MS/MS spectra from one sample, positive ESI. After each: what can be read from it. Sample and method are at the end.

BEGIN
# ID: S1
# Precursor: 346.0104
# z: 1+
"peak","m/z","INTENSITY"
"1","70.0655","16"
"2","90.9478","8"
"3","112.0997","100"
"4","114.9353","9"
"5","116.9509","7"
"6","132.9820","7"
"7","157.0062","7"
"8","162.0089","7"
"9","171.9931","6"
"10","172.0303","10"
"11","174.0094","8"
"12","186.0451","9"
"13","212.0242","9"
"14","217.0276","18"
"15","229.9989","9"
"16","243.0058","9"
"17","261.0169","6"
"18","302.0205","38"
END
Mass differences fit CO2 to 302.0205. Fragments with one fitting formula: 70.0655 C4H8N+. Commonly read as 70.0655 (proline immonium), though other structures fit. It comes off at 2 s.

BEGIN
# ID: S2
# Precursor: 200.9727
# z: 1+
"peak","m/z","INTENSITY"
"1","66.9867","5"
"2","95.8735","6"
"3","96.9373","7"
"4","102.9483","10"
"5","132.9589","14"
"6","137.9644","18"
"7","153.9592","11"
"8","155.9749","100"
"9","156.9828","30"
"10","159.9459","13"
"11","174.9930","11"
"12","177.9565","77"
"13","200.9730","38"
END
Reads as inorganic or metal-containing ion. Estimated probability 0.80. It comes off at 3 s.

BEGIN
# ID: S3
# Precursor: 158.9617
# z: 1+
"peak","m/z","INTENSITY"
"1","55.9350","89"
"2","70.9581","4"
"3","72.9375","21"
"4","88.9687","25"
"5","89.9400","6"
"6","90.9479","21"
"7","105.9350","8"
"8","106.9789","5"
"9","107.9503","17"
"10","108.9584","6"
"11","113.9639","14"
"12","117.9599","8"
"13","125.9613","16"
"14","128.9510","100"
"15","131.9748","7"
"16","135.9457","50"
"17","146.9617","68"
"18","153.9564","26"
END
Reads as inorganic or metal-containing ion. Estimated probability 0.80. It comes off at 3 s.

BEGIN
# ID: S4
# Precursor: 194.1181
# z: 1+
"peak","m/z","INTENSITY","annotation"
"1","58.0657","20","C3H8N+"
"2","107.0492","3","C7H7O+"
"3","135.0443","57","C8H7O2+"
"4","170.9138","2",""
"5","188.9249","8",""
"6","194.1179","100","C11H16NO2+ precursor"
END
[M]+ of C11H16NO2; best candidate, uncertain: (4-carboxyphenyl)methyl-trimethylazanium, C[N+](C)(C)Cc1ccc(C(=O)O)cc1. Estimated probability 0.57. It comes off at 3 s.
Candidates for C11H16NO2 [M]+, with the chance of each: 0.57 (4-carboxyphenyl)methyl-trimethylazanium, C[N+](C)(C)Cc1ccc(C(=O)O)cc1; 0.06 (3-carboxyphenyl)methyl-trimethylazanium, C[N+](C)(C)Cc1cccc(C(=O)O)c1; 0.37 none of these

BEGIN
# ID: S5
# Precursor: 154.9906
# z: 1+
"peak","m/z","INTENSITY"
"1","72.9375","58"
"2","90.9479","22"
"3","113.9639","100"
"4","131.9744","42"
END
Reads as inorganic or metal-containing ion. Estimated probability 0.80. It comes off at 4 s.

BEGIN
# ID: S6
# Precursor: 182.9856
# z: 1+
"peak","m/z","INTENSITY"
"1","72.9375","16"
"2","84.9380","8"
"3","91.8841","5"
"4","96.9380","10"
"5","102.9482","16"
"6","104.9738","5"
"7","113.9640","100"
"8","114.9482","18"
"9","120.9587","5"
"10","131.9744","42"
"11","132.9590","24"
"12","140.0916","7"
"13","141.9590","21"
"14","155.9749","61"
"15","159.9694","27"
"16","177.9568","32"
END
Reads as inorganic or metal-containing ion. Estimated probability 0.80. It comes off at 5 s.

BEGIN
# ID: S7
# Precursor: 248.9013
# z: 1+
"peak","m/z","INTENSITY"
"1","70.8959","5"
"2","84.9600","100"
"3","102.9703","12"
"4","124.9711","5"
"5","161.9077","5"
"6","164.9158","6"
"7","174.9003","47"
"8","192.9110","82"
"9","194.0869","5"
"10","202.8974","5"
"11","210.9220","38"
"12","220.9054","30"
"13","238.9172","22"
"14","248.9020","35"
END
Reads as inorganic or metal-containing ion. Estimated probability 0.80. It comes off at 13 s.

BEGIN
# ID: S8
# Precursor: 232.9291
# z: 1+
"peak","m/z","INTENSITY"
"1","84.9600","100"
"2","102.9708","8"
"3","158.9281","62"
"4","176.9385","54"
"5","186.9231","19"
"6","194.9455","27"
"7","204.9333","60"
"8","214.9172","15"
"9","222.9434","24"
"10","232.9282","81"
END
Reads as inorganic or metal-containing ion. Estimated probability 0.80. It comes off at 13 s.

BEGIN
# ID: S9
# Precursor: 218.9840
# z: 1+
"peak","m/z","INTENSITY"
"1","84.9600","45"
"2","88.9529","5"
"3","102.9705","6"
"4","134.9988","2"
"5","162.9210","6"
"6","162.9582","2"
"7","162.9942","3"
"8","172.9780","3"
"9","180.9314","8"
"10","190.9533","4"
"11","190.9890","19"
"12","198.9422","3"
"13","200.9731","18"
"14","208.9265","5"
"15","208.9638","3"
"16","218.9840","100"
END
Reads as inorganic or metal-containing ion. Estimated probability 0.80. It comes off at 14 s.

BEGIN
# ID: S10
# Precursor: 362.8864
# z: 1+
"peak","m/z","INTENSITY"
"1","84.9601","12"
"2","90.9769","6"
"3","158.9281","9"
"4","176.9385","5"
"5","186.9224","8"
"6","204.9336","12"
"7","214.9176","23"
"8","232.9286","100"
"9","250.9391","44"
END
Reads as inorganic or metal-containing ion. Estimated probability 0.80. It comes off at 14 s.

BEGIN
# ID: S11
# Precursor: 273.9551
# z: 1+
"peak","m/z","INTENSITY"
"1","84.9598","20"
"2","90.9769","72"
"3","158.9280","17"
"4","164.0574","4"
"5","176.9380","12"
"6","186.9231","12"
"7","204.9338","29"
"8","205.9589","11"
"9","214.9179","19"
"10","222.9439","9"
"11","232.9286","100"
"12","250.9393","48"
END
Reads as inorganic or metal-containing ion. Estimated probability 0.80. It comes off at 14 s.

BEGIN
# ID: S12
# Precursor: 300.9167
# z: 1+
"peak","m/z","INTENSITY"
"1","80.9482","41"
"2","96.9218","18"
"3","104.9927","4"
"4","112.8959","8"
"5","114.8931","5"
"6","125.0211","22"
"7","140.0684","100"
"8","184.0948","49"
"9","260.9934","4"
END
Reads as inorganic or metal-containing ion. This scan alone may not settle the call. Estimated probability 0.77. It comes off at 16 s.

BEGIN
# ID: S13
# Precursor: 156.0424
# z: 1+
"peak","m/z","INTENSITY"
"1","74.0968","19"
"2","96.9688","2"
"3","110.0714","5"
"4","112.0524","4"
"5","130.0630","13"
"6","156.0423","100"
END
Mass differences fit CO2 to 112.0524. It comes off at 16 s.

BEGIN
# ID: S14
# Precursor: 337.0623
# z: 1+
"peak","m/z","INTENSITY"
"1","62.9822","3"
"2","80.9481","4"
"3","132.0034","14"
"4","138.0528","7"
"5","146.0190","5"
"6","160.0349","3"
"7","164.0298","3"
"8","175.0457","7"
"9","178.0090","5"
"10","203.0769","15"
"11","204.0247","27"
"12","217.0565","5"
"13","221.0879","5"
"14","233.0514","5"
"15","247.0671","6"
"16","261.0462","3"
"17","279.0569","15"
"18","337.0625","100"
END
Ranked ion formulas (unconfirmed): C9H13N4O10+ (score 0.11, explains 90%). It comes off at 17 s.

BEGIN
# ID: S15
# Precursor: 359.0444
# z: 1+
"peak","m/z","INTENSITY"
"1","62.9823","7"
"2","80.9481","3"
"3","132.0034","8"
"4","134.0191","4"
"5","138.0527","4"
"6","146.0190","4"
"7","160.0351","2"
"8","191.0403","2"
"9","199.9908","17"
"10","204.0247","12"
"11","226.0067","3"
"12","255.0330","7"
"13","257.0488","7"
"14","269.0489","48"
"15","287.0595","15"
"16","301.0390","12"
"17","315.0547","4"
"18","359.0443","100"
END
Ranked ion formulas (unconfirmed): C15H11N4O5S+ (score 0.22, explains 91%). It comes off at 17 s.

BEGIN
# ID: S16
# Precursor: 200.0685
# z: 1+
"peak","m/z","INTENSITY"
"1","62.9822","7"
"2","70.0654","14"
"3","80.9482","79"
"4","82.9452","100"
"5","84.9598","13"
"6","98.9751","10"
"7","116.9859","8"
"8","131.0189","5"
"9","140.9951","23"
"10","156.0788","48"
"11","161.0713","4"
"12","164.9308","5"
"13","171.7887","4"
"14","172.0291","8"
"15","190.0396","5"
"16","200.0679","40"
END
Composition C7H15KNO3+; not identified further. Another ion of the same compound would help confirm this. It comes off at 17 s.

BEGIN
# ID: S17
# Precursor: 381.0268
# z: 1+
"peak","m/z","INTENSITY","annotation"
"1","62.9823","14",""
"2","80.9482","9",""
"3","96.9218","6",""
"4","132.0035","3",""
"5","171.9964","3","C7H4ClFNO+"
"6","191.0410","3","C10H5F2N2+"
"7","199.9910","47",""
"8","204.0248","3",""
"9","207.0152","2",""
"10","226.0069","3",""
"11","255.0331","16","C11H9ClFN2O2+"
"12","269.0495","8","C12H9F2NO4+•"
"13","309.0428","4","C12H10ClF4N2O+"
"14","323.0208","18","C12H8ClF4N2O2+"
"15","335.0200","3","C13H8ClF4N2O2+"
"16","337.0367","11","C13H10ClF4N2O2+"
"17","353.0319","3","C13H10ClF4N2O3+"
"18","381.0262","100","C14H10ClF4N2O4+ precursor"
END
Ion formula probably C14H10ClF4N2O4+. Estimated probability 0.64. It comes off at 19 s.
Candidates for C14H9ClF4N2O4 [M+H]+, with the chance of each: 0.23 flufenpyr, Cc1c(C(F)(F)F)cnn(-c2cc(OCC(=O)O)c(Cl)cc2F)c1=O; 0.77 none of these

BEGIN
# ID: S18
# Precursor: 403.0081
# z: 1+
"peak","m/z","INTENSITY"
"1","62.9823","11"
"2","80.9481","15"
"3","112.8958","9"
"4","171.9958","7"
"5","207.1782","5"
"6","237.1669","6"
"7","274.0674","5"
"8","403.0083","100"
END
Reads as inorganic or metal-containing ion. This scan alone may not settle the call. Estimated probability 0.78. It comes off at 19 s.

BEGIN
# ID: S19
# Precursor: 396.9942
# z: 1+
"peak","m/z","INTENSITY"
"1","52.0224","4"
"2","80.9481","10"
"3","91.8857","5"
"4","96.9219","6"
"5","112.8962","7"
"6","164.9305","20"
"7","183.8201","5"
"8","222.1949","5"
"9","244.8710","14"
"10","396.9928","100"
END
Reads as inorganic or metal-containing ion. Estimated probability 0.65. It comes off at 19 s.

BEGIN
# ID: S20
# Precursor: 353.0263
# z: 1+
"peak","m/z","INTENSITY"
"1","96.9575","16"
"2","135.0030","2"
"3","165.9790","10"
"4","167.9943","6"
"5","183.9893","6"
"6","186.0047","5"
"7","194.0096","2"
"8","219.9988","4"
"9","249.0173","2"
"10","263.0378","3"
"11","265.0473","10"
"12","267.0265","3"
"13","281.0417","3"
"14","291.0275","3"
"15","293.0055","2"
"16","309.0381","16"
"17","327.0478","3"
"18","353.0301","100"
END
Likely calcium adduct ion: CaC13H12N3O5Na+. Estimated probability 0.70. It comes off at 19 s.

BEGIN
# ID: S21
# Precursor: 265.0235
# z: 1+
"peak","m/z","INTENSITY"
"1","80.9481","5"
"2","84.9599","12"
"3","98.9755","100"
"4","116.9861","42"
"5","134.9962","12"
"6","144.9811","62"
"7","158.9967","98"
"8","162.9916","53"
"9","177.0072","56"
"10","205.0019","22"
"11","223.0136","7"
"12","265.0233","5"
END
Likely calcium adduct ion: CaC7H13O8+. Estimated probability 0.92. It comes off at 20 s.

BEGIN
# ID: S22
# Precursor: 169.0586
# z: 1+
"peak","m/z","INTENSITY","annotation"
"1","70.0406","7",""
"2","98.0351","15",""
"3","124.0368","4","C4H7NNaO2+"
"4","126.0300","33",""
"5","141.0409","100",""
"6","151.0481","62","C5H8N2NaO2+"
"7","152.0094","35",""
"8","152.0319","25","C5H7NNaO3+"
END
Likely Glutamine, NC(=O)CCC(N)C(=O)O (C5H10N2O3, [M+Na]+). Class: Carboxylic acids and derivatives. Estimated probability 0.85. It comes off at 22 s.
Candidates for C5H10N2O3 [M+Na]+, with the chance of each: 0.85 Glutamine, NC(=O)CCC(N)C(=O)O; 0.15 none of these

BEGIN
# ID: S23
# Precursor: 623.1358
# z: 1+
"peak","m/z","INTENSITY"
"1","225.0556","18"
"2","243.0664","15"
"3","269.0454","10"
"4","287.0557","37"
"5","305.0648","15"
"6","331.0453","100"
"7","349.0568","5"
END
Ranked ion formulas (unconfirmed): C38H23O9+ (score 0.20, explains 84%). It comes off at 23 s.

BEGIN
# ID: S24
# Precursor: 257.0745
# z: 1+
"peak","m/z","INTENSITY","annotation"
"1","81.9948","6",""
"2","91.8832","10",""
"3","158.9966","8",""
"4","190.2307","6",""
"5","218.8650","6",""
"6","239.0643","50","C8H12N2NaO5+"
"7","257.0750","100","C8H14N2NaO6+ precursor"
END
[M+Na]+ of C8H14N2O6; best candidate, uncertain: Ethylenediaminetriacetic acid, O=C(O)CNCCN(CC(=O)O)CC(=O)O. Class: Carboxylic acids and derivatives. Another ion of the same compound would help confirm this. Estimated probability 0.66. It comes off at 24 s.

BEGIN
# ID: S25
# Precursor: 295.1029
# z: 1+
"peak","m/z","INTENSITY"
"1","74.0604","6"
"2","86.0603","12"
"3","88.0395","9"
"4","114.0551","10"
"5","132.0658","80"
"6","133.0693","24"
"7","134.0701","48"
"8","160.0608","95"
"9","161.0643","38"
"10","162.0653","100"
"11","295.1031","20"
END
Fragments with one fitting formula: 132.0658 C5H10NO3+, 114.0551 C5H8NO2+, 88.0395 C3H6NO2+, 86.0603 C4H8NO+, 74.0604 C3H8NO+. It comes off at 24 s.

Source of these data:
Sample origin: Homo sapiens
MS platform: Q Exactive
Preparation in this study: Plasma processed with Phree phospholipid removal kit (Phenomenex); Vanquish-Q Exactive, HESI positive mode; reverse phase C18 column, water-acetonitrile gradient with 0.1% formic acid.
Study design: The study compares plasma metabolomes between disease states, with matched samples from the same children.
This injection: material: blood plasma; extract: methanol-water 4:1; method: C18 reverse phase, positive mode, Q Exactive; clinical group: other illness (unspecified)
Project: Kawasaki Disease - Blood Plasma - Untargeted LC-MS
